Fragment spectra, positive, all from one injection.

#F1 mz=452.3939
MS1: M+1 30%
strong (>30%): 89.060 133.086 210.053
medium (5-30%): 100.077 102.901 139.061 [C4H11O5+] 155.070 [C8H11O3+] 163.133 [C8H19O3+] 177.112 196.771 210.040 235.850 239.148 [C10H23O6+] 390.059
What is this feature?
Ion C24H54NO6+, likely [M+NH4]+ of C24H50O6; structure open. Likely class: Organooxygen compounds. This scan alone may not settle the call. Retention time: 547 s. Energy setting: 30.
Candidates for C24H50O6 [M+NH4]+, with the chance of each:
CCCCCCCCCCCCCCOCCOCCOCCOCCOCCO: 0.28
CCCCCCCCCCCCC(C)OCCOCCOCCOCCOCCO (in silico): 0.06
none of these: 0.66

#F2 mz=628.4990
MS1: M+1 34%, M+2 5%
strong (>30%): 89.060 [C4H9O2+] 133.086 [C6H13O3+]
medium (5-30%): 56.970 126.876 152.003 177.112 [C8H17O4+] 249.930 282.806 309.134 346.676 355.069 560.728
Best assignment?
Tentatively CCCCCCCCCCCCCCOCCOCCOCCOCCOCCOCCOCCOCCOCCO or a related isomer (C32H66O10, [M+NH4]+). Retention time: 547 s. Energy setting: 30.
Candidates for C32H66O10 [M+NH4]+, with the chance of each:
CCCCCCCCCCCCCCOCCOCCOCCOCCOCCOCCOCCOCCOCCO: 0.37
none of these: 0.63

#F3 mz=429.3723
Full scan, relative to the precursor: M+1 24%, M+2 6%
strong (>30%): 165.091 [C10H13O2+]
medium (5-30%): 57.071 [C4H9+] 67.096 71.086 [C5H11+] 73.047 85.102 [C6H13+] 91.058 163.112 [C11H15O+] 167.055 177.091 [C11H13O2+] 177.127 [C12H17O+] 191.106 [C12H15O2+] 359.028 429.373 [C29H49O2+ (precursor)]
What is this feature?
Best ion formula, uncertain: C29H49O2+. Retention time: 548 s. Energy setting: 30.
Candidates, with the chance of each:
Cc1c(C)c2c(c(C)c1O)C=CC(C)(CCCC(C)CCCC(C)CCCC(C)C)O2 as [M+H]+: 0.14
Cc1c(C)c2c(c(C)c1O)CCC(C)(CCCC(C)CCCC(C)CCCC(C)(C)O)O2 as [M+H-H2O]+: 0.09
none of these: 0.77

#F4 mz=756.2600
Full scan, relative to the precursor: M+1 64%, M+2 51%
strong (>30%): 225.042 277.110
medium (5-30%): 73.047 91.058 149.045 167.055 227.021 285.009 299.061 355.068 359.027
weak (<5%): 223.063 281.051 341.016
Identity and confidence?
Likely siloxane background ion. Retention time: 549 s. Energy setting: 30.

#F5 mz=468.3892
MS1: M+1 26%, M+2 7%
strong (>30%): 89.060 133.086 213.932
medium (5-30%): 70.955 145.088 177.112 218.908 237.245 251.961 283.175 [C12H27O7+ (loss of C12H27N)] 354.265 438.867 455.357 459.140
What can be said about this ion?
Tentatively Hexaethylene glycol monododecyl ether, CCCCCCCCCCCCOCCOCCOCCOCCOCCOCCO or a related isomer (C24H50O7, [M+NH4]+). Retention time: 550 s. Energy setting: 30.
Candidates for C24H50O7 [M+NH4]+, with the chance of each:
Hexaethylene glycol monododecyl ether, CCCCCCCCCCCCOCCOCCOCCOCCOCCOCCO: 0.27
none of these: 0.73

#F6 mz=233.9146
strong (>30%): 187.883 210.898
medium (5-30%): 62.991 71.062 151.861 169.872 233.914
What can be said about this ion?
Likely inorganic or metal-containing ion. Retention time: 550 s. Energy setting: 30.

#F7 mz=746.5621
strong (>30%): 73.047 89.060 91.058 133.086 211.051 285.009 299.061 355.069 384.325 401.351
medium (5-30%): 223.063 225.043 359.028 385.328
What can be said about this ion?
Best ion formula, uncertain: C37H80NO13+. The call may need more than this one scan. The spectrum may be mixed. Retention time: 550 s. Energy setting: 30.

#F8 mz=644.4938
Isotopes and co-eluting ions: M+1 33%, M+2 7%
strong (>30%): 89.060 [C4H9O2+] 133.086 [C6H13O3+]
medium (5-30%): 109.959 161.901 161.908 177.111 [C8H17O4+] 192.061 196.057 284.063 299.809 325.284 396.902 609.655
Which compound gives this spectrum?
Ion C32H70NO11+, likely [M+NH4]+ of C32H66O11; structure open. Likely class: Organooxygen compounds. This scan alone may not settle the call. Retention time: 551 s. Energy setting: 30.
Candidates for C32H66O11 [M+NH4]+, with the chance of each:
CCCCCCCCCCCCOCCOCCOCCOCCOCCOCCOCCOCCOCCOCCO: 0.30
CC(C)CC(C)CC(CC(C)C)OCCOCCOCCOCCOCCOCCOCCOCCOCCOCCO: 0.05
CCCCCCCCCCC(C)OCCOCCOCCOCCOCCOCCOCCOCCOCCOCCO (in silico): 0.03
none of these: 0.62

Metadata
Instrument: Thermo Q Exactive HF-X Orbitrap
Method: reversed phase C30, polarity switching
Run type: pooled QC
This injection: sample source: Plasma VLDL Fraction; sec fraction: QC Pool; material: Blood (plasma); chromatography: Reversed phase; Thermo Accucore C30 (150 x 2.1 mm, 2.6 µm)
Project: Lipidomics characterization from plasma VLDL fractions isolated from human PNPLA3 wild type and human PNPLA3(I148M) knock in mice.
